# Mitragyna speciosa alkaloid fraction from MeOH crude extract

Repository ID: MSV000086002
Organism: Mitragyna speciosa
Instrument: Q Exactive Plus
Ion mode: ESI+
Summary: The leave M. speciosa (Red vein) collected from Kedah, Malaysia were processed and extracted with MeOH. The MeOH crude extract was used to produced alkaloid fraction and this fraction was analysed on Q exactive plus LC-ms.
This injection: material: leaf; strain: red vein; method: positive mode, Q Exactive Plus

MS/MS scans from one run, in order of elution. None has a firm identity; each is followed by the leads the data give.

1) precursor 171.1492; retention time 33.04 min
strong (>30%): 72.0447 [C3H6NO+ (loss of C6H13N)] 89.0711 [C3H9N2O+ (loss of C6H10)] 171.1490 [C9H19N2O+ (precursor)]
medium (5-30%): 83.0858 [C6H11+ (loss of C3H8N2O)]
weak (<5%): 55.0547 [C4H7+] 73.0481 88.0759 88.9529 90.0745 111.0551 153.0656
ID: Ion C9H19N2O+, likely [M+H]+ of C9H18N2O; structure open.
Structure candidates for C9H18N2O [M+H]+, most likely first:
  3-Cyclohexyl-1,1-dimethylurea, CN(C)C(=O)NC1CCCCC1, p=14%
  something else, p=86%

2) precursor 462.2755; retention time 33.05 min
strong (>30%): 430.2487 [C27H32N3O2+ (loss of CH4O)] 431.2527 462.2742 [C28H36N3O3+ (precursor)]
medium (5-30%): 119.0855 [C9H11+] 305.1650 [C20H21N2O+] 321.1617 [C20H21N2O2+] 323.1757 [C20H23N2O2+] 332.1401 [C20H18N3O2+] 333.1586 [C21H21N2O2+] 335.1743 [C21H23N2O2+]
weak (<5%): 108.0808 [C7H10N+] 140.9388 303.1481 308.1812 317.1274 334.1605 403.2369 412.2393 428.2335 [C27H30N3O2+ (loss of CH6O)] 429.2360 432.2513 460.2597
ID: Ion formula probably C28H36N3O3+.

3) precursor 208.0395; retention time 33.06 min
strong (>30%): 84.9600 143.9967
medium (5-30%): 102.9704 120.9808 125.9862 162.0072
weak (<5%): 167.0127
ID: Probably not a sample metabolite as such: calcium adduct ion, CaC7H10N3O2+.

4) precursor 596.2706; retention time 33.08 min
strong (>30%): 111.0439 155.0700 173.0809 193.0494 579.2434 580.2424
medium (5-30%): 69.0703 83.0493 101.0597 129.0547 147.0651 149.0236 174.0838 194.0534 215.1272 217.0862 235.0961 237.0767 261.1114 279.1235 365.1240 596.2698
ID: Ranked ion formulas (unconfirmed): C29H42NO12+ (94% of fragment height). Top candidate: [M+NH4]+ of C29H38O12. Assuming C29H42NO12+: fragment formulas: 580.2424 C28H38NO12+, 579.2434 C29H39O12+, 365.1240 C18H21O8+, 279.1235 C15H19O5+, 261.1114 C15H17O4+, 237.0767 C12H13O5+, 235.0961 C13H15O4+, 217.0862 C13H13O3+, 215.1272 C11H19O4+, 193.0494 C10H9O4+, 173.0809 C8H13O4+, 155.0700 C8H11O3+, 149.0236 C8H5O3+, 147.0651 C6H11O4+, 129.0547 C6H9O3+, 111.0439 C6H7O2+, 101.0597 C5H9O2+, 83.0493 C5H7O+, 69.0703 C5H9+. Neutral losses: NH3 to 579.2434.

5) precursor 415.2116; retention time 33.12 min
strong (>30%): 119.0856 [C9H11+]
medium (5-30%): 113.0597 [C6H9O2+] 120.0889 200.0706 271.1443 355.2017 383.1963 384.2007
weak (<5%): 91.0544 107.0856 [C8H11+] 133.0652 139.1116 201.0728 224.1287 229.0968 313.1260 356.1608 397.2113
ID: Ion C24H31O6+, likely [M+H]+ of C24H30O6; structure open.

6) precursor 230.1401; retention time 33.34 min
strong (>30%): 58.0656 [C3H8N+] 230.1399 [C12H16N5+ (precursor)]
medium (5-30%): 57.0703 [C4H9+] 62.0604 71.0858 [C5H11+] 124.0869 [C6H10N3+] 148.0865 [C8H10N3+ (loss of C4H6N2)] 212.2380 228.2320
weak (<5%): 59.0688 81.0700 82.0655 85.1015 95.0855 [C7H11+] 109.1011 149.0698 149.0816 174.1275 189.1130 228.2677
ID: Ion formula probably C12H16N5+.
Structure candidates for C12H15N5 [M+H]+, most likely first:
  Cc1cc(C)nc(Nc2nc(C)cc(C)n2)n1, p=12%
  Cc1cc(Nc2cc(C)nc(C)n2)nc(C)n1, p=12%
  Cc1cc(Nc2nc(C)cc(C)n2)nc(C)n1 (in silico), p=4%
  something else, p=72%

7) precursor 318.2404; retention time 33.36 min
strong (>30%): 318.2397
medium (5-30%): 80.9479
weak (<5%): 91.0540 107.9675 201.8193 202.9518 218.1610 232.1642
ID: The ion is C18H33NNaO2+. This ion alone may not settle the call.

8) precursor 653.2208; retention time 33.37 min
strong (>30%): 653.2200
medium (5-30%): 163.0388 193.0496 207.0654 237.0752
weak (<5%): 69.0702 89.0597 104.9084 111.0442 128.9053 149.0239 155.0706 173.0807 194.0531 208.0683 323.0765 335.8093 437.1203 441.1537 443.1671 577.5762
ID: Fragments with one fitting formula: 155.0706 C8H11O3+, 89.0597 C4H9O2+, 69.0702 C5H9+.
